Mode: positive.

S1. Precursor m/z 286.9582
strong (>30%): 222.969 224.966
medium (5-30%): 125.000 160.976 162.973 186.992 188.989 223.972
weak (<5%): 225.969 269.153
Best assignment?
Tentative composition C6H13Cl3O4P+. What was isolated is the M+2 isotope of that ion. It comes off at 715 s.

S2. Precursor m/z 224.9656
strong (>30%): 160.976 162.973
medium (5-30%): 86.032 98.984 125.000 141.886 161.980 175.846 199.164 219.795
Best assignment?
Reads as inorganic or metal-containing ion. It comes off at 716 s.

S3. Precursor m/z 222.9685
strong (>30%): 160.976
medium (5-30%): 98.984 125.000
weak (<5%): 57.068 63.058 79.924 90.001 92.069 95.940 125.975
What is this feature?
Tentative composition C4H10Cl2O4P+. Class: Organic phosphoric acids and derivatives. Possibly formed in the source. It comes off at 719 s.

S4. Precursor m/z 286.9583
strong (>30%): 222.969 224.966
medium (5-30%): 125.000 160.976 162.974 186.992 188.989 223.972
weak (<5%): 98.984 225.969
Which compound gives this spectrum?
Tentative composition C6H13Cl3O4P+. What was isolated is the M+2 isotope of that ion. It comes off at 720 s.

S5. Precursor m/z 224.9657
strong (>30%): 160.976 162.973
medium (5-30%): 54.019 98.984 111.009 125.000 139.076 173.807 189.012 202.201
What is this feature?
Reads as inorganic or metal-containing ion. It comes off at 721 s.

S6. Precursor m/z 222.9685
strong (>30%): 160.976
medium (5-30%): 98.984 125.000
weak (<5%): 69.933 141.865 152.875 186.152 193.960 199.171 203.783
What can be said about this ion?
Tentative composition C4H10Cl2O4P+. Possibly formed in the source. It comes off at 724 s.

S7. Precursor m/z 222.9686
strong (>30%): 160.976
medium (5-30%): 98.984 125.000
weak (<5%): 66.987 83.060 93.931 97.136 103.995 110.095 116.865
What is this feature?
Tentative composition C4H10Cl2O4P+. Possibly formed in the source. It comes off at 737 s.

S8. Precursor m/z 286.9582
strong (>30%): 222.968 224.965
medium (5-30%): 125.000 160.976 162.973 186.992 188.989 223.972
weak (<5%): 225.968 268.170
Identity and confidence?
Reads as inorganic or metal-containing ion. It comes off at 755 s.

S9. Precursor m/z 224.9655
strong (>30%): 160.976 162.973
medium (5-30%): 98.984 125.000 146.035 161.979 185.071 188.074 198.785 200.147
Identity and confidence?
Reads as inorganic or metal-containing ion. It comes off at 756 s.

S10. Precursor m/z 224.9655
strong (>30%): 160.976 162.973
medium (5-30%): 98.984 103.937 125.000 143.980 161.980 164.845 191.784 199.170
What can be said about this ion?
Reads as inorganic or metal-containing ion. It comes off at 761 s.

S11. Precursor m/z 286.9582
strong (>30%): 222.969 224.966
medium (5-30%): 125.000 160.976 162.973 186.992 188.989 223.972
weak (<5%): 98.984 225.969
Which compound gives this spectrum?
Reads as inorganic or metal-containing ion. It comes off at 765 s.

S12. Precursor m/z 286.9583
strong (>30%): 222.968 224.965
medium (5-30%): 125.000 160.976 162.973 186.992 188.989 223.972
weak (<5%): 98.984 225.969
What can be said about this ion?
Tentative composition C6H13Cl3O4P+. What was isolated is the M+2 isotope of that ion. It comes off at 773 s.

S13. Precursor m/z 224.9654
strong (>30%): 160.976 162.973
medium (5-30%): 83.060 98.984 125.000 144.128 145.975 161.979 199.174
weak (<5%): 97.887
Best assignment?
Reads as inorganic or metal-containing ion. It comes off at 774 s.

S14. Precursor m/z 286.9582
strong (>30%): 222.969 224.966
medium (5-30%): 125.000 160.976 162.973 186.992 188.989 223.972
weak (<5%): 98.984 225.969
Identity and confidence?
Ion formula C6H13Cl3O4P+; adduct and structure open. What was isolated is the M+2 isotope of that ion. It comes off at 778 s.

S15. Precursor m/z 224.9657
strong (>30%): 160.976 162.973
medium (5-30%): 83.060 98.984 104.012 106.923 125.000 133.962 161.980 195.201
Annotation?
Reads as inorganic or metal-containing ion. It comes off at 779 s.

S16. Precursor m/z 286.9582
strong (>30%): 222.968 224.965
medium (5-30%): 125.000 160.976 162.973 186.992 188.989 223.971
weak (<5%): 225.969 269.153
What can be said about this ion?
Tentative composition C6H13Cl3O4P+. What was isolated is the M+2 isotope of that ion. It comes off at 783 s.

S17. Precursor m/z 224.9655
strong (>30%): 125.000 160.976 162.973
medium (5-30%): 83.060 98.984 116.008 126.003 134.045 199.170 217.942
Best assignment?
Reads as inorganic or metal-containing ion. It comes off at 785 s.

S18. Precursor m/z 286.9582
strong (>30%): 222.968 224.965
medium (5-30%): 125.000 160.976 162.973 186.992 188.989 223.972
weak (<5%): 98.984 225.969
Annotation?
Tentative composition C6H13Cl3O4P+. What was isolated is the M+2 isotope of that ion. It comes off at 789 s.

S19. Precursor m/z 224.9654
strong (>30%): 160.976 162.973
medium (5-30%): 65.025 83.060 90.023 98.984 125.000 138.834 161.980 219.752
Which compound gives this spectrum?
Reads as inorganic or metal-containing ion. It comes off at 793 s.

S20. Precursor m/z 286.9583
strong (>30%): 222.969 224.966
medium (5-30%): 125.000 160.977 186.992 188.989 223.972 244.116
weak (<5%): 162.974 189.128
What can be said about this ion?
Reads as inorganic or metal-containing ion. It comes off at 799 s.

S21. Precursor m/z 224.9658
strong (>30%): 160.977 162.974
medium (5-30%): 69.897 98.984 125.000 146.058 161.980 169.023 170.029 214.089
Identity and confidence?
Reads as inorganic or metal-containing ion. It comes off at 800 s.

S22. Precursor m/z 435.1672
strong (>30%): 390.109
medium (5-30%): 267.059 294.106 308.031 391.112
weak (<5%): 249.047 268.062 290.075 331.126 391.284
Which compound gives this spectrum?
Losses from the precursor: C2H7N to 390.109. Ranked ion formulas (unconfirmed): C18H28N4NaO5S+ 0.12. It comes off at 809 s.

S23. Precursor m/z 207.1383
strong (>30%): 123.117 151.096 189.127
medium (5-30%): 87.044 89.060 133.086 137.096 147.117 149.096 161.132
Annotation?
Ion C13H19O2+, likely [M+H]+ of C13H18O2; structure open. It comes off at 814 s.
Peaks: 87.044 = C4H7O2+; 123.117 = C9H15+ (C4H4O2 lost); 137.096 = C9H13O+ (C4H6O lost); 147.117 = C11H15+ (C2H4O2 lost); 149.096 = C10H13O+ (C3H6O lost); 161.132 = C12H17+ (CH2O2 lost); 189.127 = C13H17O+ (H2O lost)
Chance of each structure for C13H18O2 [M+H]+: 4-oxo-4-(2,6,6-trimethylcyclohexen-1-yl)but-2-enal, CC1=C(C(=O)C=CC=O)C(C)(C)CCC1: 8%; 4-Oxo-b-ionone, CC(=O)C=CC1=C(C)C(=O)CCC1(C)C: 4%; something else: 88%

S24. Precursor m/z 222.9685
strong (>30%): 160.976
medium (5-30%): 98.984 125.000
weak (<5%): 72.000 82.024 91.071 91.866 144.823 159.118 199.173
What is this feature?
Tentative composition C4H10Cl2O4P+. Class: Organic phosphoric acids and derivatives. Possibly formed in the source. It comes off at 836 s.

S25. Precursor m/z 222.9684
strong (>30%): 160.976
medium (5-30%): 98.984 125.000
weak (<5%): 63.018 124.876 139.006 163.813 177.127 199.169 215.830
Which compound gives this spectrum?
Tentative composition C4H10Cl2O4P+. Class: Organic phosphoric acids and derivatives. Possibly formed in the source. It comes off at 841 s.

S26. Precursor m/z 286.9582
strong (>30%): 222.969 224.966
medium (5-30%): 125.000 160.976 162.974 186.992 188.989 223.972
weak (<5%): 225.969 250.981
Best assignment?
Ion formula C6H13Cl3O4P+; adduct and structure open. What was isolated is the M+2 isotope of that ion. It comes off at 845 s.

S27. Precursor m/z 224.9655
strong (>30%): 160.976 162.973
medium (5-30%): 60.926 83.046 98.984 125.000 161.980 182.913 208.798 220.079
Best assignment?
Reads as inorganic or metal-containing ion. It comes off at 846 s.

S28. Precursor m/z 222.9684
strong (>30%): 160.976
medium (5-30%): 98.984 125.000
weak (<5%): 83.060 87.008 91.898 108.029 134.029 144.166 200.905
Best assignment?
Tentative composition C4H10Cl2O4P+. Possibly formed in the source. It comes off at 855 s.

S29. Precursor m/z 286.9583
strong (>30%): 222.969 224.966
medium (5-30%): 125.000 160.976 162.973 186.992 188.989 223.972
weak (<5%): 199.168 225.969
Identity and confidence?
Tentative composition C6H13Cl3O4P+. What was isolated is the M+2 isotope of that ion. It comes off at 856 s.

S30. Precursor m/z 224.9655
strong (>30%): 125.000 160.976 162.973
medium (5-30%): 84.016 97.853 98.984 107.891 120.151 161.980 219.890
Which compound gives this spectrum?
Reads as inorganic or metal-containing ion. It comes off at 857 s.

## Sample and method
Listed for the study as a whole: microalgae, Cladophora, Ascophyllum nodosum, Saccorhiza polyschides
Instrument: LTQ Orbitrap
Study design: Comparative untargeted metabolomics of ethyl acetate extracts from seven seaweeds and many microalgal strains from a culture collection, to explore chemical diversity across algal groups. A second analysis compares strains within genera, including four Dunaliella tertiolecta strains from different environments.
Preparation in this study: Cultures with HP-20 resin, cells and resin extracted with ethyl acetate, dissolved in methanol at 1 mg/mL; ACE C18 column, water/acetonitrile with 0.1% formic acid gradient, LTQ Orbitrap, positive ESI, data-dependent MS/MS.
This injection: extract: ethyl acetate
Data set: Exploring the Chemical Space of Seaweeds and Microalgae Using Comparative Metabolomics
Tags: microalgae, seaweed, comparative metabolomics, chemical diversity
